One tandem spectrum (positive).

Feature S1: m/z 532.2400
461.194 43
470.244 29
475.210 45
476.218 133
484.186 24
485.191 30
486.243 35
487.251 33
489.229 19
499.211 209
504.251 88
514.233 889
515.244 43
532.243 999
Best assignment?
Tentative formulas, best first: C28H33F3N3O4+, score 0.11. RT = 684 s

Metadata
Source given for the study: environmental samples
Acquired on: Q Exactive
Preparation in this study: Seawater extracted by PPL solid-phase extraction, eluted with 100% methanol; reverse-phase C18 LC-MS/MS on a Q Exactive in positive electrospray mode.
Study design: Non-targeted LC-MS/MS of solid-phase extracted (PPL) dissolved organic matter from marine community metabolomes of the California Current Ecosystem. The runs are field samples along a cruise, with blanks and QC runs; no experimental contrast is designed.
Material: seawater dissolved organic matter
Extract: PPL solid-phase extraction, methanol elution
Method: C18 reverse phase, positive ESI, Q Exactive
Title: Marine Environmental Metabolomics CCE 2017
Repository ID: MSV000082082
